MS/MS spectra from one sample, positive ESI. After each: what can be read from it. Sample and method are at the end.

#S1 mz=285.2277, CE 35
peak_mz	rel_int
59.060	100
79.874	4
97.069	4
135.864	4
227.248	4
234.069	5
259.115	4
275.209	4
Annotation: Candidate ion formulas, none certain: C14H29N4O2+ (40% of fragment height). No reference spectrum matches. Retention time: 2.8 min.

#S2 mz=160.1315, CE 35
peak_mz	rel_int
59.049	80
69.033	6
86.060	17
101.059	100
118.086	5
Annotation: No confident formula. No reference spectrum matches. The spectrum may be mixed. Retention time: 4.1 min.

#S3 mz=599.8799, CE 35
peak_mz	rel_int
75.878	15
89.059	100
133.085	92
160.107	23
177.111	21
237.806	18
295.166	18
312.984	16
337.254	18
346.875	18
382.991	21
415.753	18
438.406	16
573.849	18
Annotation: No confident formula. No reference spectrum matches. The spectrum may be mixed. Retention time: 4.1 min.

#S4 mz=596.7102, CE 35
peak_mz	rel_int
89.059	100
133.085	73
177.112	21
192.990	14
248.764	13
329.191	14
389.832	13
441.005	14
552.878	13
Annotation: No confident formula. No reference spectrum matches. The spectrum may be mixed. Retention time: 4.3 min.

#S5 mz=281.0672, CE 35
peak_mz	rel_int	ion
139.976	13	C3H3NNaO2S+
164.006	100	C4H3N3NaO3+
164.990	79
245.289	15
Annotation: Tentative composition C9H14N4NaO3S+. Retention time: 4.4 min.
Chance of each structure for C9H14N4O3S [M+Na]+: sulnidazole, CCc1ncc([N+](=O)[O-])n1CCNC(=S)OC, p=0.27 | something else, p=0.73

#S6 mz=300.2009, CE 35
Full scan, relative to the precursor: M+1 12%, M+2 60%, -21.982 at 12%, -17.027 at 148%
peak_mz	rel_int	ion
59.012	15	C2H3O2+
66.015	14
81.069	19	C6H9+
94.030	14
102.091	100
123.116	29	C9H15+
257.039	16
292.160	15
297.701	17
Annotation: Tentative composition C12H30NO7+. This spectrum alone may not be enough to confirm it. Retention time: 4.6 min.

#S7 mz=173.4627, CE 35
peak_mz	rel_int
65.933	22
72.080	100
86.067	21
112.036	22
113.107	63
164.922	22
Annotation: No confident formula. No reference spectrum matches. The spectrum may be mixed. Retention time: 4.6 min.

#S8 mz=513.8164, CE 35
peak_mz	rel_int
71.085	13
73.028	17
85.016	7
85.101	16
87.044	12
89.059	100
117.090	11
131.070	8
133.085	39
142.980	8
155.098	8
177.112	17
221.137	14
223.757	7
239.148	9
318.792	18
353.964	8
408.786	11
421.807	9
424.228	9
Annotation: No confident formula. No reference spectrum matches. The spectrum may be mixed. Retention time: 4.7 min.

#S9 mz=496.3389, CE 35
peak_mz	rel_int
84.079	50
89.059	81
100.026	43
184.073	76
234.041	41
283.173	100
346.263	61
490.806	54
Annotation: Tentative composition C24H51NO7P+. Retention time: 5.1 min.

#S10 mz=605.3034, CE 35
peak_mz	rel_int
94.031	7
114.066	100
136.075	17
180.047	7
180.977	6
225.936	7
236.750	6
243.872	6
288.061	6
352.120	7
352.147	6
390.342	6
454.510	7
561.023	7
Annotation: No confident formula. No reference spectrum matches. Retention time: 5.2 min.

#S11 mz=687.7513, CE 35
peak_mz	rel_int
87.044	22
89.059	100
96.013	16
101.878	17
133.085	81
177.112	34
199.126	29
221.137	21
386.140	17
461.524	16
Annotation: No confident formula. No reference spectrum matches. Retention time: 5.5 min.

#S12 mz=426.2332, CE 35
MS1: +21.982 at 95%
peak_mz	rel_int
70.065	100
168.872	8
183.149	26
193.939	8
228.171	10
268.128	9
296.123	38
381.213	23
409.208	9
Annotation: No confident formula. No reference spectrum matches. Retention time: 5.5 min.

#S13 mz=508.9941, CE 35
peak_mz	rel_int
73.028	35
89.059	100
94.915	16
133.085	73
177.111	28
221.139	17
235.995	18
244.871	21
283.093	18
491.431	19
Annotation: No confident formula. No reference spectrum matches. Retention time: 5.6 min.

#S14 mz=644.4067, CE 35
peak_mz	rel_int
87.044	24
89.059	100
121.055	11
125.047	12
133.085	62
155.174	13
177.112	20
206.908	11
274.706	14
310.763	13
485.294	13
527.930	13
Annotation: No confident formula. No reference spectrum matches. The spectrum may be mixed. Retention time: 5.7 min.

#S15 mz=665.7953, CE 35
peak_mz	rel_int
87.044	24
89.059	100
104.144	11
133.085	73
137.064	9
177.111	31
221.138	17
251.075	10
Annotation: No confident formula. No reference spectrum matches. The spectrum may be mixed. Retention time: 5.7 min.

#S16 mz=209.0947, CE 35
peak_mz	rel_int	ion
52.931	6
72.080	7	C4H10N+
74.096	25	C4H12N+
77.009	6
99.091	18	C5H11N2+
209.095	100	C7H17N2O3S+ precursor
Annotation: Tentative composition C7H17N2O3S+. Retention time: 6.1 min.

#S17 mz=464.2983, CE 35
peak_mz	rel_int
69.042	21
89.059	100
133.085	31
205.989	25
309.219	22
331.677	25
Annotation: Composition C26H42NO6+; not identified further. This scan alone may not settle the call. The spectrum may be mixed. Retention time: 7.6 min.

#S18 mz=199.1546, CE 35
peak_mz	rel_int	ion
55.054	17	C4H7+
72.044	10	C3H6NO+
72.080	10	C4H10N+
74.096	100	C4H12N+
85.076	28	C4H9N2+
97.857	7
98.060	6	C5H8NO+
100.075	18	C5H10NO+ (C4H9N3 lost)
115.086	14	C5H11N2O+ (C4H8N2 lost)
182.128	15	C9H16N3O+ (NH3 lost)
193.138	6
199.155	64	C9H19N4O+ precursor
Annotation: Ion C9H19N4O+, likely [M+H]+ of C9H18N4O; structure open. The spectrum may be mixed. Retention time: 7.8 min.

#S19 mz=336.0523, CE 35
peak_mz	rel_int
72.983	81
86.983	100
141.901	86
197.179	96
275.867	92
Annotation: Reads as inorganic or metal-containing ion. Retention time: 7.9 min.

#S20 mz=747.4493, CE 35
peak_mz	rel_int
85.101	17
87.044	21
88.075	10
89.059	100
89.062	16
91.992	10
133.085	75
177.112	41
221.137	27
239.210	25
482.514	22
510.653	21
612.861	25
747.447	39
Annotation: No confident formula. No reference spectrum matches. Retention time: 8.3 min.

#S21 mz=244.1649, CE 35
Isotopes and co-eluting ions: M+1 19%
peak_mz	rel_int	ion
86.060	67	C4H8NO+
86.096	18	C5H12N+
87.140	10
90.564	13
131.081	100	C5H11N2O2+
147.334	13
147.344	14
147.352	24
147.362	19
147.372	15
147.380	11
173.460	22
Annotation: Ion C11H22N3O3+, likely [M+H]+ of C11H21N3O3; structure open. Retention time: 8.5 min.
Chance of each structure for C11H21N3O3 [M+H]+: CCC(C)C(N)C(=O)N1CC(O)CC1C(N)=O, p=0.07 | CC(C)CC(N)C(=O)N1CC(O)CC1C(N)=O (in silico), p=0.03 | something else, p=0.90

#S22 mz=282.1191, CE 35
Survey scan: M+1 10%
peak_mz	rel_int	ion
150.077	100	C6H8N5+
Annotation: Tentative composition C11H16N5O4+. Retention time: 8.9 min.

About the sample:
Sample origin: Homo sapiens
Instrument: Obitrap ID-X Tribrid
Sample: clinical group: deceased body donor; material: tibial bone; method: HILIC, positive ESI, metabolomics; time: 2-10 days (fresh, pre-placement); decomposition stage: Fresh
Study: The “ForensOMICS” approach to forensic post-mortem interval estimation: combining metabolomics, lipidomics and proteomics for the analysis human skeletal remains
